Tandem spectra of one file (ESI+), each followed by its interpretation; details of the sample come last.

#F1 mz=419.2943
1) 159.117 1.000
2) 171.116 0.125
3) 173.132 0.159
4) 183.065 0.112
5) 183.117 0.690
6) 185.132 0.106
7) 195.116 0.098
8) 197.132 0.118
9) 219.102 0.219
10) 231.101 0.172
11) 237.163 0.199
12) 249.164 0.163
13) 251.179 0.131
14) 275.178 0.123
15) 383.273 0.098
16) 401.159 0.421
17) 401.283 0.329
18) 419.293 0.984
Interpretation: Best ion formula, uncertain: C29H39O2+. Estimated probability 0.76. Eluted at 323 s.
Peak assignments: m/z 159.117 C12H15+ | m/z 171.116 C13H15+ | m/z 173.132 C13H17+ | m/z 183.117 C14H15+ | m/z 185.132 C14H17+ | m/z 195.116 C15H15+ | m/z 197.132 C15H17+ | m/z 237.163 C18H21+ (C11H18O2 lost) | m/z 249.164 C19H21+ (C10H18O2 lost) | m/z 251.179 C19H23+ (C10H16O2 lost) | m/z 275.178 C21H23+ (C8H16O2 lost) | m/z 383.273 C29H35+ (2 H2O lost) | m/z 401.283 C29H37O+ (H2O lost) | m/z 419.293 C29H39O2+ precursor

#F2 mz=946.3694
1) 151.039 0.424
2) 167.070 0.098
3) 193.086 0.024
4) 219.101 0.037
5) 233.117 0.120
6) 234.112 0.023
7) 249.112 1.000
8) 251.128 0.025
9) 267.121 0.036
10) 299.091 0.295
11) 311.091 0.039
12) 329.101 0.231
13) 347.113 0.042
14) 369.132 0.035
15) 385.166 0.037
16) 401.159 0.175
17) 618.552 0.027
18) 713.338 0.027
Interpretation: Best ion formula, uncertain: C44H61NNaO20+. Another ion of the same compound would help confirm this. Estimated probability 0.80. Eluted at 295 s.
Peak assignments: m/z 151.039 C8H7O3+ | m/z 167.070 C9H11O3+ | m/z 233.117 C14H17O3+ | m/z 249.112 C14H17O4+ | m/z 299.091 C17H15O5+ | m/z 329.101 C18H17O6+ | m/z 347.113 C18H19O7+

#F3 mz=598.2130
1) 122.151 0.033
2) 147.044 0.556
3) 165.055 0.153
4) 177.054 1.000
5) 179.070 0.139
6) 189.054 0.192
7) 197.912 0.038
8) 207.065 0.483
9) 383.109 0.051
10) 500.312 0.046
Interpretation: [M+NH4]+ of C27H32O14; a weak lead is COC(=O)C1=COC(OC2OC(CO)C(O)C(O)C2O)C2C(CO)=CC(OC(=O)C=Cc3ccc(O)c(CO)c3)C12 or something close to it. Likely class: Prenol lipids. Estimated probability 0.52. Eluted at 309 s.
Peak assignments: m/z 147.044 C9H7O2+ | m/z 165.055 C9H9O3+ | m/z 177.054 C10H9O3+ | m/z 179.070 C10H11O3+ | m/z 189.054 C11H9O3+ | m/z 207.065 C11H11O4+
Structure candidates for C27H32O14 [M+NH4]+, most likely first: 0.18 COC(=O)C1=COC(OC2OC(CO)C(O)C(O)C2O)C2C(CO)=CC(OC(=O)C=Cc3ccc(O)c(OC)c3)C12 | 0.04 COC(=O)C1=COC(OC2OC(CO)C(O)C(O)C2O)C2C(CO)=CC(OC(=O)C=Cc3ccc(O)c(CO)c3)C12 | 0.78 none of these

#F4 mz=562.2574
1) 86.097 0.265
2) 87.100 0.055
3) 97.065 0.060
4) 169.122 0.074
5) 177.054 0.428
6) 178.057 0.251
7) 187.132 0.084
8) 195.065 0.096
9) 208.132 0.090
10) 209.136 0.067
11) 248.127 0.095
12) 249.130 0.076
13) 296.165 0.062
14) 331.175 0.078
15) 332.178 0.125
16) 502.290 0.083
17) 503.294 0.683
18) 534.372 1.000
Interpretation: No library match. No formula scored well. Low-mass fragments fit 169.122 C10H17O2+, 97.065 C6H9O+, 86.097 C5H12N+. Eluted at 292 s.

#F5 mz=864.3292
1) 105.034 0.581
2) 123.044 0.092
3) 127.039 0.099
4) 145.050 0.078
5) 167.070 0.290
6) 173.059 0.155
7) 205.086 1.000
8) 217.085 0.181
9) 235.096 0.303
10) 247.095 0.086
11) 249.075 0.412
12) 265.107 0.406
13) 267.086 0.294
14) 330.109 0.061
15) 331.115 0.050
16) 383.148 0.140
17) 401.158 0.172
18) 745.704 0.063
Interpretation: C41H54NO19+; most likely C41H50O19 as [M+NH4]+. No structure assigned. Estimated probability 0.82. Eluted at 301 s.
Peak assignments: m/z 105.034 C7H5O+ | m/z 123.044 C7H7O2+ | m/z 127.039 C6H7O3+ | m/z 145.050 C6H9O4+ | m/z 167.070 C9H11O3+ | m/z 173.059 C11H9O2+ | m/z 205.086 C12H13O3+ | m/z 217.085 C13H13O3+ | m/z 235.096 C13H15O4+ | m/z 247.095 C14H15O4+ | m/z 249.075 C13H13O5+ | m/z 265.107 C14H17O5+ | m/z 267.086 C13H15O6+ | m/z 383.148 C22H23O6+ | m/z 401.158 C22H25O7+

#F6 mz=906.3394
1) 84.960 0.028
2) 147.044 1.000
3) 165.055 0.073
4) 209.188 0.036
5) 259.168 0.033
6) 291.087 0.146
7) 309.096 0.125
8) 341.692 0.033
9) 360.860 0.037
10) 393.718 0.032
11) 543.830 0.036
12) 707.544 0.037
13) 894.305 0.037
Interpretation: Best ion formula, uncertain: C43H56NO20+. Estimated probability 0.56. Eluted at 288 s.
Peak assignments: m/z 147.044 C9H7O2+ | m/z 165.055 C9H9O3+ | m/z 291.087 C15H15O6+ | m/z 309.096 C15H17O7+

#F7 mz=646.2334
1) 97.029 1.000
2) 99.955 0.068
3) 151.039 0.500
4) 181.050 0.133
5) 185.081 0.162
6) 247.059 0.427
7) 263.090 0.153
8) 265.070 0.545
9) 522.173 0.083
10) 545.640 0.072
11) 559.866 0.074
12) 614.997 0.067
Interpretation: [M+NH4]+ of C28H36O16; a weak lead is COc1cc(C(=O)OCC2(O)COC(OCC3OC(Oc4cc(OC)c(OC)c(OC)c4)C(O)C(O)C3O)C2O)ccc1O or something close to it. Likely class: Tannins. Estimated probability 0.52. Eluted at 292 s.
Peak assignments: m/z 97.029 C5H5O2+ | m/z 151.039 C8H7O3+ | m/z 181.050 C9H9O4+ | m/z 185.081 C9H13O4+ | m/z 247.059 C13H11O5+ | m/z 263.090 C14H15O5+ | m/z 265.070 C13H13O6+
Structure candidates for C28H36O16 [M+NH4]+, most likely first: 0.36 COc1cc(C(=O)OCC2(O)COC(OCC3OC(Oc4cc(OC)c(OC)c(OC)c4)C(O)C(O)C3O)C2O)ccc1O | 0.11 COc1cc(C(=O)OCC2(O)COC(OC3C(Oc4cc(OC)c(OC)c(OC)c4)OC(CO)C(O)C3O)C2O)ccc1O | 0.53 none of these

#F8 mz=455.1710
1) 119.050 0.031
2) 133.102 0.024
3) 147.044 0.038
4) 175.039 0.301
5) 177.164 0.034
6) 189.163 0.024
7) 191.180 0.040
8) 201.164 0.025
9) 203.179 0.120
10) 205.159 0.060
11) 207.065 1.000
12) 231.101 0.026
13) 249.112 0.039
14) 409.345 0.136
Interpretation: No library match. Candidate ion formulas, none certain: C25H27O8+ (score 0.53, explains 89%). Under C25H27O8+: fragment formulas: 207.065 C11H11O4+, 205.159 C14H21O+, 175.039 C10H7O3+. Eluted at 315 s.

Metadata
Sample origin: Gardenia jasminoides
Acquired on: Orbitrap Fusion
Study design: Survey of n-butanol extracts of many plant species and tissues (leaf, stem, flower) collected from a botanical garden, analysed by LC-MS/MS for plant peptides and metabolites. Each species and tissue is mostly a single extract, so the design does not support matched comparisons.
Setting: botanical garden, adult live plants
Material: stem
Data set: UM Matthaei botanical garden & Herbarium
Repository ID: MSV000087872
